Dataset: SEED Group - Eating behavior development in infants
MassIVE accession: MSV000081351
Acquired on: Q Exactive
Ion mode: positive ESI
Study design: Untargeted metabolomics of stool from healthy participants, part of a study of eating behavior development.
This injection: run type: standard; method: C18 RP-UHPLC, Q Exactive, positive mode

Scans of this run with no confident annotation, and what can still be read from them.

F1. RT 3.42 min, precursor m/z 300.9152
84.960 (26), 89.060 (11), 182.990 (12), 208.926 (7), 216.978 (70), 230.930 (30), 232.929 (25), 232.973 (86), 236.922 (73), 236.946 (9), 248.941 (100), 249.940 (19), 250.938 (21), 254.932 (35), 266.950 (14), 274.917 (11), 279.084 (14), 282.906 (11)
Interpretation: Reads as inorganic or metal-containing ion.

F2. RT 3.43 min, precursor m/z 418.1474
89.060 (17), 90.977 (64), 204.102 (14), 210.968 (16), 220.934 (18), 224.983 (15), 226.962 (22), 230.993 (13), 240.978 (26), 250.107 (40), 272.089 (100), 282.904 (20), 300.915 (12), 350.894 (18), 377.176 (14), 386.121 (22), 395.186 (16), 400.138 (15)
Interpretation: Composition C19H25NNaO8+; not identified further. Another ion of the same compound would help confirm this. Some main peaks are unassigned, so the spectrum may be mixed.

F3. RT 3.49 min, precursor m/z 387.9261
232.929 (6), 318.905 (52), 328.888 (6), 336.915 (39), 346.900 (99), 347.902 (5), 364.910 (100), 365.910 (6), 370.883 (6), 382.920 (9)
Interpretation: Reads as inorganic or metal-containing ion.

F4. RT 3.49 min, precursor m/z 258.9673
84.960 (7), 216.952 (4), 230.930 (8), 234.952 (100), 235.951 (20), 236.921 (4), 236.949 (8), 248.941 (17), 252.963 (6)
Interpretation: Reads as inorganic or metal-containing ion.

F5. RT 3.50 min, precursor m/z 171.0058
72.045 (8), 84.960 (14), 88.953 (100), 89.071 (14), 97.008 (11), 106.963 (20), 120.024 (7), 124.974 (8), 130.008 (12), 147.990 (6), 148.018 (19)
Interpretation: No formula scored well. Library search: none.

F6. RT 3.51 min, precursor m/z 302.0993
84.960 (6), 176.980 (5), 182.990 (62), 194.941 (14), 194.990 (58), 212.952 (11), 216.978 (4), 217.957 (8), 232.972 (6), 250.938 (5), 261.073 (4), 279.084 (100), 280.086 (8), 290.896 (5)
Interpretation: Best ion formula, uncertain: C16H16NO5+. This scan alone may not settle the call. Some main peaks are unassigned, so the spectrum may be mixed.

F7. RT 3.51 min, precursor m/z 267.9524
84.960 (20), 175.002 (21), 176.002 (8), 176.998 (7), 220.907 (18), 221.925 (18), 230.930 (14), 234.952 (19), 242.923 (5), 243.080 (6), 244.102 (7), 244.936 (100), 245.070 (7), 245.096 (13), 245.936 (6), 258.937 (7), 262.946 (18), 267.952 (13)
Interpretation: Reads as inorganic or metal-containing ion. This scan alone may not settle the call.

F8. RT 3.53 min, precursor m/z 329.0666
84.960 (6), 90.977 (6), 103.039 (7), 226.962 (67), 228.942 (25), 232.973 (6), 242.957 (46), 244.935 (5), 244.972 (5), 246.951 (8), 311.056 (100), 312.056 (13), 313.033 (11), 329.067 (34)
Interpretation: Reads as inorganic or metal-containing ion.

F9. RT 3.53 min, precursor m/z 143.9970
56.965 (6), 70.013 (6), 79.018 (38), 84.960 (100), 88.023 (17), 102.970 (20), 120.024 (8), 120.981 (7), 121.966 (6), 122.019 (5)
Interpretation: Reads as inorganic or metal-containing ion. This scan alone may not settle the call.

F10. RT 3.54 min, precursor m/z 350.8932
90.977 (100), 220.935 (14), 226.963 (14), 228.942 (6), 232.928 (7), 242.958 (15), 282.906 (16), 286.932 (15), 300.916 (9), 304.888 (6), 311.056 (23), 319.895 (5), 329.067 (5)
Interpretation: Reads as inorganic or metal-containing ion. This scan alone may not settle the call.

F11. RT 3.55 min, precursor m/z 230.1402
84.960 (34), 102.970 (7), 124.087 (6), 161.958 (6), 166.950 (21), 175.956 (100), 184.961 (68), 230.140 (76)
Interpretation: Best ion formula, uncertain: C12H16N5+. The call may need more than this one scan. Some main peaks are unassigned, so the spectrum may be mixed.

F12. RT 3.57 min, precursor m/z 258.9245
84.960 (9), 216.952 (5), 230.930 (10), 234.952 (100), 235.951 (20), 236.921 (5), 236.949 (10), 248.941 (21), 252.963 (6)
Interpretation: Reads as inorganic or metal-containing ion.

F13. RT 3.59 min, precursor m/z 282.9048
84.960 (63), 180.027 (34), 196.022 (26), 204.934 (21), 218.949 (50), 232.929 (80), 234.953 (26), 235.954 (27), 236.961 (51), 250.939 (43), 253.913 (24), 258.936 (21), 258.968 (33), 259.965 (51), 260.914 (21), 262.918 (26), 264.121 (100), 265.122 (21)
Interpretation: Reads as inorganic or metal-containing ion.

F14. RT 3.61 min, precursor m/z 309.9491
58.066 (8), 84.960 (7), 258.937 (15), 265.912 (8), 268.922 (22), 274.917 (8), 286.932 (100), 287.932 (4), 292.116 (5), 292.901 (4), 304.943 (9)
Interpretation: Reads as inorganic or metal-containing ion.

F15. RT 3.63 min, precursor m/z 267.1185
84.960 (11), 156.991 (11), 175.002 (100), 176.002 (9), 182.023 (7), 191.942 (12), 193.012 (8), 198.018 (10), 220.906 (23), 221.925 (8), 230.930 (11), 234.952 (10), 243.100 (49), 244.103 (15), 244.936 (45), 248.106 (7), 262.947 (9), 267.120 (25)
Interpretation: Likely calcium adduct ion: CaC9H25NO3S+.
